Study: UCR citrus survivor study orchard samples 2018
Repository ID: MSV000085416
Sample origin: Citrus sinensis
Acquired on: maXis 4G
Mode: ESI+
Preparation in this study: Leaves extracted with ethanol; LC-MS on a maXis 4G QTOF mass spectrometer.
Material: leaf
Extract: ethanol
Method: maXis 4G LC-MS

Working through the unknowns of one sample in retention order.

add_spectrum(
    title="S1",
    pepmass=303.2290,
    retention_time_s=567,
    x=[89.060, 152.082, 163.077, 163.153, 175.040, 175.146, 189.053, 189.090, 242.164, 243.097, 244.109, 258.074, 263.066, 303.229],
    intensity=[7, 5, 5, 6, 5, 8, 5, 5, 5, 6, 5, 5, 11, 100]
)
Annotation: Composition C18H32NaO2+; not identified further. Another ion of the same compound would help confirm this.

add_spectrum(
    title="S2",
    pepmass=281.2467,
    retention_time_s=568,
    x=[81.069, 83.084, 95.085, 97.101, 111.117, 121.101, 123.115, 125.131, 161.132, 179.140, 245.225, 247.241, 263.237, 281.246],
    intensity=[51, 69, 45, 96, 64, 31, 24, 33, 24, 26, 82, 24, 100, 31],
    label=["C6H9+", "C6H11+", "C7H11+", "C7H13+", "C8H15+", "C9H13+", "C9H15+", "C9H17+", "", "", "C18H29+", "", "C18H31O+", "C18H33O2+ precursor"]
)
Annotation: C18H33O2+; most likely C18H32O2 as [M+H]+. No structure assigned. Likely class: Fatty Acyls.

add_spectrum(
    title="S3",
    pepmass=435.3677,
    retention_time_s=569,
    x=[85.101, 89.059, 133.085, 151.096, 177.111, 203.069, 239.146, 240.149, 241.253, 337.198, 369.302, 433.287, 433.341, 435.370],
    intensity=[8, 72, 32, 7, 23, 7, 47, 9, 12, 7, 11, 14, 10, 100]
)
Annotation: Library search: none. Formula candidates: C24H51O6+ (score 0.47, explains 57%). Fragments with one fitting formula: 89.059 C4H9O2+, 85.101 C6H13+.

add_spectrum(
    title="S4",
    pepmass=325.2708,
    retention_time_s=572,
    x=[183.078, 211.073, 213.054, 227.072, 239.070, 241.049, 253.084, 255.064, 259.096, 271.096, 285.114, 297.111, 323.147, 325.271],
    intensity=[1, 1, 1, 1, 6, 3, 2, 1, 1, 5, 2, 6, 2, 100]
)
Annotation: Tentative composition C18H38NaO3+. Another ion of the same compound would help confirm this.

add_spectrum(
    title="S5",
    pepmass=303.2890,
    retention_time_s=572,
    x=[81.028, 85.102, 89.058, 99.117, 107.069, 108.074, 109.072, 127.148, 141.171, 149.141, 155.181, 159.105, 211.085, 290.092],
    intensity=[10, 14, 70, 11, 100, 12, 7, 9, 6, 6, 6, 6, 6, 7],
    label=["", "C6H13+", "", "C7H15+", "C4H11O3+", "", "", "C9H19+", "", "", "", "", "", ""]
)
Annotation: Tentative composition C18H39O3+. This scan alone may not settle the call.
Candidates for C18H38O3 [M+H]+, with the chance of each: 2-(2-tetradecoxyethoxy)ethanol, CCCCCCCCCCCCCCOCCOCCO 0.11; 2-methoxy-3-tetradecoxypropan-1-ol, CCCCCCCCCCCCCCOCC(CO)OC 0.06; 2-(2-tetradecan-4-yloxyethoxy)ethanol, CCCCCCCCCCC(CCC)OCCOCCO 0.04; 2-(2-tetradecan-7-yloxyethoxy)ethanol, CCCCCCCC(CCCCCC)OCCOCCO 0.03; not listed 0.76

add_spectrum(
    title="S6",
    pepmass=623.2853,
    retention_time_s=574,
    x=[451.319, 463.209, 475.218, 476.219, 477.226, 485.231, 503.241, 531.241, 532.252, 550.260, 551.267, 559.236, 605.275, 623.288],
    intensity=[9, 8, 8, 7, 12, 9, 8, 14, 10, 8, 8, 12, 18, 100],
    label=["", "", "", "", "C30H29N4O2+", "", "", "C35H33NO4+•", "C31H36N2O6+•", "C35H36NO5+", "C35H37NO5+•", "", "C36H37N4O5+", "C36H39N4O6+ precursor"]
)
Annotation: Tentative composition C36H39N4O6+. Likely class: Tetrapyrroles and derivatives.

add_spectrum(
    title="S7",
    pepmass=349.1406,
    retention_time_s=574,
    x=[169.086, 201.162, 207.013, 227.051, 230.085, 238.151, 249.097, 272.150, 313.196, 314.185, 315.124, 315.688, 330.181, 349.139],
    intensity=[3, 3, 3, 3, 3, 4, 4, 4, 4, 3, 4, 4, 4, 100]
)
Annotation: Tentative composition C20H22NaO4+. This scan alone may not settle the call.

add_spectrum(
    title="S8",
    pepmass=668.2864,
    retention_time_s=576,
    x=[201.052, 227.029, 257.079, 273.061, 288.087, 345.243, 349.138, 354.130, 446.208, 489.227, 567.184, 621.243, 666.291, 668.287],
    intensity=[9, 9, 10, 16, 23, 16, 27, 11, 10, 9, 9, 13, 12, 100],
    label=["", "", "C15H13O4+", "C11H13O8+", "C15H14NO5+", "", "", "", "C31H28NO2+", "C30H33O6+", "C33H29NO8+•", "C38H37O8+", "", "C39H42NO9+ precursor"]
)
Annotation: C39H42NO9+; most likely C39H41NO9 as [M+H]+. No structure assigned. Likely class: Quinolines and derivatives. This scan alone may not settle the call.
Candidates for C39H41NO9 [M+H]+, with the chance of each: C=CC(C)(C)c1cc2c(O)c3c(c(C(C)(C)C=C)c2oc1=O)OC(C)(C)CC3c1c(OC)cc(O)c2c(=O)c3ccc(O)c(OC)c3[nH]c12 0.21; not listed 0.79

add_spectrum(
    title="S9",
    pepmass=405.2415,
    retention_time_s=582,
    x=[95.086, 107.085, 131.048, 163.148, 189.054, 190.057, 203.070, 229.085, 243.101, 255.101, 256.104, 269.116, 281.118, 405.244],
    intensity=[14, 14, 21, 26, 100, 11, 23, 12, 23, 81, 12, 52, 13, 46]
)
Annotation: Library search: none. Formula candidates: C27H33O3+ (score 0.72, explains 85%); C19H37N2O5S+ (score 0.25, explains 92%). Assuming C27H33O3+: fragments: 269.116 C17H17O3+, 255.101 C16H15O3+, 243.101 C15H15O3+, 229.085 C14H13O3+, 203.070 C12H11O3+, 189.054 C11H9O3+, 163.148 C12H19+, 131.048 C9H7O+, 107.085 C8H11+, 95.086 C7H11+.

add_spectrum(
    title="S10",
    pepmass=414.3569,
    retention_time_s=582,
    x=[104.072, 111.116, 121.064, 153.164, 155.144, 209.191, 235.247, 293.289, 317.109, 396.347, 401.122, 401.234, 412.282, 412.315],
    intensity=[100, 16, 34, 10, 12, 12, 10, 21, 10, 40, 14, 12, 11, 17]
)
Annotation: Composition C24H48NO4+; not identified further.

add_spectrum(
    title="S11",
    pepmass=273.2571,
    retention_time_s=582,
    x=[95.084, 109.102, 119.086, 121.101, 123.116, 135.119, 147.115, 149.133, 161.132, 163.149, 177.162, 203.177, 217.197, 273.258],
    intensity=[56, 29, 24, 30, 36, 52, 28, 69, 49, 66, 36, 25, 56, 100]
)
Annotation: Composition C20H33+; not identified further. This scan alone may not settle the call.

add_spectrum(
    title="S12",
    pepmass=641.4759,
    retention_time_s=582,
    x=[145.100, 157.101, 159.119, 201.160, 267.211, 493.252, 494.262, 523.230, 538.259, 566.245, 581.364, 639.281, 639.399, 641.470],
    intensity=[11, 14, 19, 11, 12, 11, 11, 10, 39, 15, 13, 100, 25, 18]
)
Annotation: Tentative composition C40H65O6+. Some main peaks are unassigned, so the spectrum may be mixed.

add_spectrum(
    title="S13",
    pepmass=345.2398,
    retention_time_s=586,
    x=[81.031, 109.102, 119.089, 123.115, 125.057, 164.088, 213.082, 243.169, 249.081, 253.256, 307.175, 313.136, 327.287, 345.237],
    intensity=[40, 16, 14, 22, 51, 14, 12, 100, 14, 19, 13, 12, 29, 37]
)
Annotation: Tentative composition C20H34NaO3+. Some main peaks are unassigned, so the spectrum may be mixed.

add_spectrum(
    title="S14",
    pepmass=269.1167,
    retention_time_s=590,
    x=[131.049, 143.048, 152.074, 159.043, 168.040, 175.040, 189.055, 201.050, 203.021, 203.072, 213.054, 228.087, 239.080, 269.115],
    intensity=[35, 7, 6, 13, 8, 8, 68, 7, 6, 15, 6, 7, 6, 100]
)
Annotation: C17H17O3+; most likely C17H16O3 as [M+H]+. No structure assigned.

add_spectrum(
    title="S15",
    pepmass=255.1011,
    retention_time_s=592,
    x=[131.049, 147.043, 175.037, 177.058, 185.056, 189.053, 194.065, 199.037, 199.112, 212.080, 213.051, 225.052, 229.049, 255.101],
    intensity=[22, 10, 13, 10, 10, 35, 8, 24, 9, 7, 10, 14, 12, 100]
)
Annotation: Tentatively 3-(alpha,alpha-dimethylallyl)psoralen, C=CC(C)(C)c1cc2cc3ccoc3cc2oc1=O (C16H14O3, [M+H]+).

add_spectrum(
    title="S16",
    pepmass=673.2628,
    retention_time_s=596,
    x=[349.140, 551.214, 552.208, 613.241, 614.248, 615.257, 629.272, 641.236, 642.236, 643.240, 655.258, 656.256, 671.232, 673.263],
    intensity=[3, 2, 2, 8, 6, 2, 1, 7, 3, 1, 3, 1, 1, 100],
    label=["", "", "", "", "", "", "C35H42NaO9+", "C35H38NaO10+", "", "", "", "C36H41NaO10+•", "", "C36H42NaO11+ precursor"]
)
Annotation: Tentative composition C36H42NaO11+. This scan alone may not settle the call.

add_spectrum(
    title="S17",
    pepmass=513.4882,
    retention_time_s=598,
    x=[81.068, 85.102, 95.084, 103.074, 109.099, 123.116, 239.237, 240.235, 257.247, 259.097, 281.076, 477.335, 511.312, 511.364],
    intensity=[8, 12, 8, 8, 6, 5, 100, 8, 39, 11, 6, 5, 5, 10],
    label=["C6H9+", "", "C7H11+", "C5H11O2+", "", "C9H15+", "C16H31O+", "", "C16H33O2+", "", "", "", "", ""]
)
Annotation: Tentative composition C32H65O4+.

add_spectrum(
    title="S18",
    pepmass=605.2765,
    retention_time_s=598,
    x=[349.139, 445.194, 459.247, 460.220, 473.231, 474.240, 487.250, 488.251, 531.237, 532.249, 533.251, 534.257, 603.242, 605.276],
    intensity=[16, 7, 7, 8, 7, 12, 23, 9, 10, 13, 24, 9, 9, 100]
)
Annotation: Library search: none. No confident formula. Neutral losses: C5H8O4 to 473.231.

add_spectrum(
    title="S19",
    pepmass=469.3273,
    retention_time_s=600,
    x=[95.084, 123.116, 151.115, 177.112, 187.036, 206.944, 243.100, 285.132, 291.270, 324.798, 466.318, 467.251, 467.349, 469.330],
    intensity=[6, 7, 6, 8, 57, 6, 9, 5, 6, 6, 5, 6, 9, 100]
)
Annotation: Tentative composition C30H45O4+. This scan alone may not settle the call.

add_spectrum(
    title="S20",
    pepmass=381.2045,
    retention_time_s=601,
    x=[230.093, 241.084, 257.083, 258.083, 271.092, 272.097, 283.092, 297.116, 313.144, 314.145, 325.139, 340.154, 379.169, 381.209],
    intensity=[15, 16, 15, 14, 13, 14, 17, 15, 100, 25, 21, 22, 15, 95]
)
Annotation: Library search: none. No confident formula. Neutral losses: C4H8 to 325.139.

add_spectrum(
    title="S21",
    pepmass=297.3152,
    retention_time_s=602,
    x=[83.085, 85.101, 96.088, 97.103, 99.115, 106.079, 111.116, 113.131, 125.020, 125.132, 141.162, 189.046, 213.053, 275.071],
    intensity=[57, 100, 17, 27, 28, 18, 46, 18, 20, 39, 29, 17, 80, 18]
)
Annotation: A weak lead: FOH 20:1, C20H40O, [M+H]+. Some main peaks are unassigned, so the spectrum may be mixed.

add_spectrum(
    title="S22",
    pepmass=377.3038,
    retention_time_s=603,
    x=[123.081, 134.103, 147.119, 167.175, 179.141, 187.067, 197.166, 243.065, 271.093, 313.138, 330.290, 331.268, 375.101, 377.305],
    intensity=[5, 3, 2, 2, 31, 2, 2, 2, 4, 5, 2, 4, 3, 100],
    label=["", "", "", "", "C12H19O+", "", "", "", "", "", "", "", "", "C24H41O3+ precursor"]
)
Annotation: Tentative composition C24H41O3+.

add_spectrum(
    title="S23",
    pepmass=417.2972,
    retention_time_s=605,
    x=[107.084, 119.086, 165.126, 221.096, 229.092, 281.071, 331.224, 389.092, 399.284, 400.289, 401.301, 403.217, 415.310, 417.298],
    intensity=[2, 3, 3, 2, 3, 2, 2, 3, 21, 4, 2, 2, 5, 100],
    label=["C8H11+", "C9H11+", "C11H17O+", "", "", "", "", "", "C24H40NaO3+", "", "", "", "", "C24H42NaO4+ precursor"]
)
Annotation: Tentative composition C24H42NaO4+. This scan alone may not settle the call.

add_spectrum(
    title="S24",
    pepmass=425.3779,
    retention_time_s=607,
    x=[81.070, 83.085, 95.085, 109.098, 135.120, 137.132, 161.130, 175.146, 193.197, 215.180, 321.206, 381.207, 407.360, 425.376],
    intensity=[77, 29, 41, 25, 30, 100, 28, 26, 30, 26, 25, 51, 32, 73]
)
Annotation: Composition C30H49O+; not identified further. Some main peaks are unassigned, so the spectrum may be mixed.

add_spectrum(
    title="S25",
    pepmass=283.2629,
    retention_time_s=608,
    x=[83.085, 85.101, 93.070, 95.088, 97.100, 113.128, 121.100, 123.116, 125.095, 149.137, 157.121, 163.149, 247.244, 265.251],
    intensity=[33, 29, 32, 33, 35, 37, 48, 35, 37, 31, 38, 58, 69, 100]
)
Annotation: Composition C18H35O2+; not identified further.

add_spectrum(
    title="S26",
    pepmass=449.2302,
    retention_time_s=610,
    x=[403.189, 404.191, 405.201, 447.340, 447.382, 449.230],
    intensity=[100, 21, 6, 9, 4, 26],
    label=["C24H28NaO4+", "", "", "", "", "C26H34NaO5+ precursor"]
)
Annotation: C26H34NaO5+; most likely C26H34O5 as [M+Na]+. No structure assigned.

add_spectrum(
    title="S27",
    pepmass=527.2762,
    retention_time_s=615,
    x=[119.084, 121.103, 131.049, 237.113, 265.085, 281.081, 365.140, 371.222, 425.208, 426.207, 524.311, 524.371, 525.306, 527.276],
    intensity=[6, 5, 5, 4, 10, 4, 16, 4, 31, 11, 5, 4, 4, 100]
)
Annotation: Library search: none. No confident formula.

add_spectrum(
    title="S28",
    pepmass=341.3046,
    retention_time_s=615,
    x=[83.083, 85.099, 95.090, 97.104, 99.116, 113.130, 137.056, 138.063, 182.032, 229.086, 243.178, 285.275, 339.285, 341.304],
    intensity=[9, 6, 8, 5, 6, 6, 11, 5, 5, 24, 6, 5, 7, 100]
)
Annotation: Tentative composition C21H41O3+.

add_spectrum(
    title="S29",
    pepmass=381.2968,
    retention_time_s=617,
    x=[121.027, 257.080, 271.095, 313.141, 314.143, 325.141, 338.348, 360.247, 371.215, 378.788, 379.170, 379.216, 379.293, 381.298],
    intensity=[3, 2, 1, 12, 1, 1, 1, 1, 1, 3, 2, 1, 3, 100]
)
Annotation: Composition C21H42NaO4+; not identified further. Another ion of the same compound would help confirm this.
